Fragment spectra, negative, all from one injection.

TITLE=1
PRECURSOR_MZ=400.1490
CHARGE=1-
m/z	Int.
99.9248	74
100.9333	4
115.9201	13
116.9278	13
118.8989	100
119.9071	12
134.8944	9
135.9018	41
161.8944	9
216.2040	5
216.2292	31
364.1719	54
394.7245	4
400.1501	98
Reads as chromium adduct ion (CrC18H33O4Cl-). Confidence 0.57. Retention time: 364 s.

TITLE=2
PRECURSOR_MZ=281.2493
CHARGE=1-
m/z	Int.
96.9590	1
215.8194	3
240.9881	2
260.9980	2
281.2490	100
Tentative composition C18H33O2-. Retention time: 367 s.

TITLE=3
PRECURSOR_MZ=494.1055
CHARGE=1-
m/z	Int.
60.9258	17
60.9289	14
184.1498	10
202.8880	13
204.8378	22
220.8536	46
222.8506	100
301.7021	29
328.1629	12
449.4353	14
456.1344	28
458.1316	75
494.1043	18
Reads as inorganic or metal-containing ion. Confidence 0.80. The spectrum may be mixed. Retention time: 373 s.

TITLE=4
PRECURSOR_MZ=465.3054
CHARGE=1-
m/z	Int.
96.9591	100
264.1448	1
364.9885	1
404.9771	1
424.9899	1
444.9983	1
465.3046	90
[M-H]- of C27H46O4S; best candidate, uncertain: cholesterol sulfate, CC(C)CCCC(C)C1CCC2C3CC=C4CC(OS(=O)(=O)O)CCC4(C)C3CCC12C. Retention time: 374 s.

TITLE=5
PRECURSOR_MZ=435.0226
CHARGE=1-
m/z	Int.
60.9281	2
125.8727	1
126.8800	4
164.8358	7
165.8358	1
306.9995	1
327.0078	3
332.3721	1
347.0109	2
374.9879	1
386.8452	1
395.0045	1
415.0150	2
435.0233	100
Reads as inorganic or metal-containing ion. Confidence 0.80. Retention time: 388 s.

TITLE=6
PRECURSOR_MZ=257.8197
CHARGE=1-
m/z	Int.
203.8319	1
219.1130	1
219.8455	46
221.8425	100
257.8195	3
Reads as inorganic or metal-containing ion. Confidence 0.80. Retention time: 389 s.

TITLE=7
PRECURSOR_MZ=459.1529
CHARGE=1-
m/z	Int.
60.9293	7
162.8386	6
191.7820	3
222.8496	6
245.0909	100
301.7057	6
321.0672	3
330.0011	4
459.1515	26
Candidate ion formulas, none certain: C21H23N4O8- (score 0.15, explains 47%). Retention time: 393 s.

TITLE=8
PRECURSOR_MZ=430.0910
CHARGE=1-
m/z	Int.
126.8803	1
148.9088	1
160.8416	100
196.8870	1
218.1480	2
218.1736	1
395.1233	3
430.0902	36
Reads as inorganic or metal-containing ion. Confidence 0.80. Retention time: 402 s.

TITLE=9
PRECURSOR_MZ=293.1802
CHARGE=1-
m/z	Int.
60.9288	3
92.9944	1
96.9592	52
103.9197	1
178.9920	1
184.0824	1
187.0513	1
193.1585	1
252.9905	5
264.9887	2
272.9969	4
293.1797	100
Likely formula C14H30O4S ([M-H]-, ion C14H29O4S-). Retention time: 407 s.

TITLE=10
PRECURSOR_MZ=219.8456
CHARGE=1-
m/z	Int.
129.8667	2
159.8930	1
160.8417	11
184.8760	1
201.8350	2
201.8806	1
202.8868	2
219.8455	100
Reads as inorganic or metal-containing ion. Confidence 0.80. Retention time: 409 s.

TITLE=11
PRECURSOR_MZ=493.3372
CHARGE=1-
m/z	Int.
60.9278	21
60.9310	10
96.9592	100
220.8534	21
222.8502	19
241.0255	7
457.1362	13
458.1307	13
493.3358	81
Tentative composition C29H49O4S-. Retention time: 418 s.

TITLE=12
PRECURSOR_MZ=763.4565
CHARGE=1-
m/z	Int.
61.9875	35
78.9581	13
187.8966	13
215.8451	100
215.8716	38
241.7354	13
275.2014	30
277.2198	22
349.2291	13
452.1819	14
Tentative composition C42H68O10P-. Some main peaks are unassigned, so the spectrum may be mixed. Retention time: 419 s.

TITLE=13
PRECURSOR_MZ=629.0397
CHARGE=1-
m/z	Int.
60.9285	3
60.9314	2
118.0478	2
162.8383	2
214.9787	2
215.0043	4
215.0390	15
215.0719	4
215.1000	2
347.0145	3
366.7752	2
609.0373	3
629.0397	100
Reads as inorganic or metal-containing ion. A better scan would help confirm this. Confidence 0.78. Retention time: 422 s.

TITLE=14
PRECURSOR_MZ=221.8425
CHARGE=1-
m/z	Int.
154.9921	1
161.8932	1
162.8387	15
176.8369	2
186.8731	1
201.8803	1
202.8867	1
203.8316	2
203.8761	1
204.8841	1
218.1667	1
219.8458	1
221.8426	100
Reads as inorganic or metal-containing ion. Confidence 0.80. Retention time: 425 s.

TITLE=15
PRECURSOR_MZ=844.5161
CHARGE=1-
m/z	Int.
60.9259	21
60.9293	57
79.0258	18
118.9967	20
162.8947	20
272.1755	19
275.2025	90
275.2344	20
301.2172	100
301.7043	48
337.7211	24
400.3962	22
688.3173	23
Tentative composition C47H75NO10P-. A better scan would help confirm this. The spectrum may be mixed. Retention time: 425 s.

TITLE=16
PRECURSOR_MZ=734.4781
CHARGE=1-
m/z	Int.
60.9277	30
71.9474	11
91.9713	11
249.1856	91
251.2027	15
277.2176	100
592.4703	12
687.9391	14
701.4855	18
Tentative composition C41H69NO8P-. A better scan would help confirm this. Retention time: 425 s.

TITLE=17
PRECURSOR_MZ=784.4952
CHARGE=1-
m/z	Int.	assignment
60.9257	33
78.9579	24
168.0434	19	C4H11NO4P-
245.7711	19
269.2534	24
275.2029	100	C18H27O2-
301.2184	69	C20H29O2-
503.3270	20
701.4942	39	C42H70O6P- (C3HNO2 lost)
Likely formula C45H72NO8P ([M-H]-, ion C45H71NO8P-). Likely class: Glycerophospholipids. A better scan would help confirm this. Confidence 0.88. Retention time: 425 s.
Structure candidates for C45H72NO8P [M-H]-, most likely first: CCC=CCC=CCC=CCC=CCC=CCCCC(=O)OCC(COP(=O)(O)OCCN(C)C)OC(=O)CCCCC=CCC=CCC=CCC=CCC 0.15; CCC=CCC=CCC=CCC=CCC=CCCCC(=O)OC(COC(=O)CCCCC=CCC=CCC=CCC=CCC)COP(=O)(O)OCCN(C)C 0.12; none of these 0.73

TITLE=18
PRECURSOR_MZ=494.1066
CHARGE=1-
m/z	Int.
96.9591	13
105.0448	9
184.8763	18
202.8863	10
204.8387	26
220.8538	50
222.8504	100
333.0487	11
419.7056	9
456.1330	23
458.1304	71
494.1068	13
Reads as inorganic or metal-containing ion. Confidence 0.80. Retention time: 430 s.

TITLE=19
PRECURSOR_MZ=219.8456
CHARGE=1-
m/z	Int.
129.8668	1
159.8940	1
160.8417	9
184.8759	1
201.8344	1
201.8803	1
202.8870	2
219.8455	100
Reads as inorganic or metal-containing ion. Confidence 0.80. Retention time: 432 s.

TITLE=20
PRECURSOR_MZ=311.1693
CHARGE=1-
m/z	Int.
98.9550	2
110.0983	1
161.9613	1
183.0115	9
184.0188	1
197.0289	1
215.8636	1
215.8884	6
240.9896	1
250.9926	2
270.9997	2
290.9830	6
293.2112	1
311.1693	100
Likely formula C17H28O3S ([M-H]-, ion C17H27O3S-). Retention time: 438 s.

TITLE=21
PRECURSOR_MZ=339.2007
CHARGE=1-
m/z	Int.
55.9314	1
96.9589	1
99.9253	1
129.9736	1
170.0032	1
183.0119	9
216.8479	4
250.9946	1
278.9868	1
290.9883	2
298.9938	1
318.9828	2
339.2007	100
Likely formula C19H32O3S ([M-H]-, ion C19H31O3S-). Retention time: 440 s.

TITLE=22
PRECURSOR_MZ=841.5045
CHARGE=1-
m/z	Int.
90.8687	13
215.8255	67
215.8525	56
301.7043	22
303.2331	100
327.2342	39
Likely formula C48H75O10P ([M-H]-, ion C48H74O10P-). Some main peaks are unassigned, so the spectrum may be mixed. Retention time: 441 s.

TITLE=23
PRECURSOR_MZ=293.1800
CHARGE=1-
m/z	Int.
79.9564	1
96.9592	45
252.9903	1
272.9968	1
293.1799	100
Likely formula C14H30O4S ([M-H]-, ion C14H29O4S-). Retention time: 443 s.

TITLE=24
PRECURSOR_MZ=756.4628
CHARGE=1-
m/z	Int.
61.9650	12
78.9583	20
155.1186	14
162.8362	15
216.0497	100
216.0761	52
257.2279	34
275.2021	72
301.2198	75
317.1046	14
Tentative composition C43H67NO8P-. Retention time: 444 s.

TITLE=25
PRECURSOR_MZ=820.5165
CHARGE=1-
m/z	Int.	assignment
60.9288	17
78.9583	9
168.0427	9
224.0706	9	C7H15NO5P-
275.2027	86	C18H27O2-
277.2182	100	C18H29O2-
714.2906	6
815.4299	6
Likely formula C44H74NO8P ([M+HCOO]-, ion C45H75NO10P-). Likely class: Glycerophospholipids. Confidence 0.83. Retention time: 445 s.

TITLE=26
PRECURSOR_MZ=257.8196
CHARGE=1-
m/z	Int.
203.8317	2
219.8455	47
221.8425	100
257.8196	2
Reads as inorganic or metal-containing ion. Confidence 0.80. Retention time: 451 s.

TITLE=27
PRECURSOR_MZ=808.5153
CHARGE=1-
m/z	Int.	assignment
60.9239	19
60.9272	26
78.9578	19
160.8424	16
171.2194	11
263.2024	100	C17H27O2-
277.2192	83	C18H29O2-
286.7580	15
301.7051	22
701.4553	17	C41H66O7P- (C3H9NO3 lost)
Tentative composition C44H75NO10P-. A better scan would help confirm this. Confidence 0.73. Retention time: 451 s.

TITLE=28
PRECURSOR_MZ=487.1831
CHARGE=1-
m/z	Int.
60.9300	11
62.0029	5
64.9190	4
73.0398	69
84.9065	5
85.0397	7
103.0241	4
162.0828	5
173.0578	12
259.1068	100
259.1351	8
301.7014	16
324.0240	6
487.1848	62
Fragments with one fitting formula: 173.0578 C6H9N2O4-. Candidate ion formulas, none certain: C22H25F2N8OS- (score 0.09, explains 68%). Retention time: 452 s.

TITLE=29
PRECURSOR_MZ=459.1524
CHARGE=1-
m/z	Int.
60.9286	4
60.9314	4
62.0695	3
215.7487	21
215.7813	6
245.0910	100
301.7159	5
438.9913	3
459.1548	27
Candidate ion formulas, none certain: C21H23N4O8- (score 0.21, explains 37%). Retention time: 455 s.

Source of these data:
Organism or sample type: Danio rerio
MS platform: Thermo Q Exactive HF-X Orbitrap
Study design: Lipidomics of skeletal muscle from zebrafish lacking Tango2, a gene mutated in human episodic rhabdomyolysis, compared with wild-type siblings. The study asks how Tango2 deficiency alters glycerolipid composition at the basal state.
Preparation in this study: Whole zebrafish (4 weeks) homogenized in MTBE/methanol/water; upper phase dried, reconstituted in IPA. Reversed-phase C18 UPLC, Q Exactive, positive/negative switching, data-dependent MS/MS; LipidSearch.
Run details: genotype: wild type; time: 4 weeks; method: reversed phase C18, positive/negative switching, lipidomics; material: muscle
Dataset: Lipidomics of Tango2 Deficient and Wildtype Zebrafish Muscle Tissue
